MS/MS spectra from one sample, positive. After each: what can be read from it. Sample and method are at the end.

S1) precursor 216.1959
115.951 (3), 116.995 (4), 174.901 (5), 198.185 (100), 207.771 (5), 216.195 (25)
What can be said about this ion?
Ion C12H26NO2+, likely [M+H]+ of C12H25NO2; structure open. (p = 0.84). Eluted at 62 s.
Possible structures for C12H25NO2 [M+H]+ (probability): butoctamide, CCCCC(CC)CNC(=O)CC(C)O (11%); 12-Aminododecanoic acid, NCCCCCCCCCCCC(=O)O (3%); none of these (86%)
Fragment ions: 198.185 = C12H24NO+ (loss of H2O); 216.195 = C12H26NO2+ (precursor)

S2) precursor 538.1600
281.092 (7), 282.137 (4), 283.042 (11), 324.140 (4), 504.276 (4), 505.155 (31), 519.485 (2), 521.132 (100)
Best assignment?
Losses from the precursor: NH3 to 521.132. No formula scored well. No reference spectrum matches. Eluted at 148 s.

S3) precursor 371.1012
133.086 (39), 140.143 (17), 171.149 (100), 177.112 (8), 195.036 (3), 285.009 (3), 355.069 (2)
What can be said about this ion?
Reads as siloxane background ion. A better scan would help confirm this. (p = 0.90). Eluted at 226 s.

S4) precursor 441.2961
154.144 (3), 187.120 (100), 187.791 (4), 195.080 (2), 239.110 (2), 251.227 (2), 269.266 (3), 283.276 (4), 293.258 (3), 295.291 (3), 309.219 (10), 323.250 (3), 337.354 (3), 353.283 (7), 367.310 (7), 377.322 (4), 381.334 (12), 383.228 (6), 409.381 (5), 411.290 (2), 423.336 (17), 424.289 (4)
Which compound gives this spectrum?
Ranked ion formulas (unconfirmed): C23H41N2O6+, score 0.08. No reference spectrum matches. Eluted at 250 s.

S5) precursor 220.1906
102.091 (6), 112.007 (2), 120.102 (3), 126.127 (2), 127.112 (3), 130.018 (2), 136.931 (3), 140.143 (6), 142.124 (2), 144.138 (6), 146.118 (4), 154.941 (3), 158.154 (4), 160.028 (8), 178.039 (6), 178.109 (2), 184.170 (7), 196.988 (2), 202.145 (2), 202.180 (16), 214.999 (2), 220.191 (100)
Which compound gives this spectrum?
Ion formula probably C11H26NO3+. (p = 0.83). Eluted at 7 s.
Fragment ions: 102.091 = C5H12NO+ (loss of C6H14O2); 120.102 = C5H14NO2+ (loss of C6H12O); 126.127 = C8H16N+ (loss of C3H10O3); 127.112 = C8H15O+ (loss of C3H11NO2); 140.143 = C9H18N+ (loss of C2H8O3); 144.138 = C8H18NO+ (loss of C3H8O2); 146.118 = C7H16NO2+ (loss of C4H10O); 158.154 = C9H20NO+ (loss of C2H6O2); 184.170 = C11H22NO+ (loss of 2 H2O); 202.180 = C11H24NO2+ (loss of H2O); 220.191 = C11H26NO3+ (precursor)

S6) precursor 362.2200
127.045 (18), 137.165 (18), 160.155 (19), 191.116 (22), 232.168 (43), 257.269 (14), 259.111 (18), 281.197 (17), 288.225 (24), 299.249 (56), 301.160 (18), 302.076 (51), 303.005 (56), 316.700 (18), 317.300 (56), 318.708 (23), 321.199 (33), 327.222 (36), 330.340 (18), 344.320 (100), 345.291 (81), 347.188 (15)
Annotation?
Fragments with one fitting formula: 160.155 C6H18N5+. No formula scored well. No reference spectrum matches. Eluted at 123 s.

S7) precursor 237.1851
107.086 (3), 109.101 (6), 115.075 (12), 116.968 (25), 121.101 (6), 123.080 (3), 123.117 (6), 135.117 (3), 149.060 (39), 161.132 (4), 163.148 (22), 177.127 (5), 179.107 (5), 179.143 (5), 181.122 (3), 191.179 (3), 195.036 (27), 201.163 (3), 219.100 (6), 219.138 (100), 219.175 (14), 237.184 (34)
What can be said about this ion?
Ion C15H25O2+, likely [M+H]+ of C15H24O2; structure open. Some main peaks are unassigned, so the spectrum may be mixed. Eluted at 390 s.

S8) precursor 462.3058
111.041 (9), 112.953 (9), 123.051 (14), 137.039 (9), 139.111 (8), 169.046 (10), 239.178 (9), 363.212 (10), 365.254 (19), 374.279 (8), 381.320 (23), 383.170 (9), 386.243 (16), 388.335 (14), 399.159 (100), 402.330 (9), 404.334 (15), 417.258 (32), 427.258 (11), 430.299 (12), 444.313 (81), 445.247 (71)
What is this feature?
No formula scored well. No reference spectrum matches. Eluted at 370 s.

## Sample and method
Organism: Homo sapiens
MS platform: LTQ Orbitrap Velos
Preparation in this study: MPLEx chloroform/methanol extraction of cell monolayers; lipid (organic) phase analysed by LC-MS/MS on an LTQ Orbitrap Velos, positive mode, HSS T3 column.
Sample metadata: time: 36 h; material: primary human airway epithelial cells; treatment: mock infection; method: lipidomics LC-MS/MS positive mode, HSS T3 column, LTQ Orbitrap Velos
Dataset: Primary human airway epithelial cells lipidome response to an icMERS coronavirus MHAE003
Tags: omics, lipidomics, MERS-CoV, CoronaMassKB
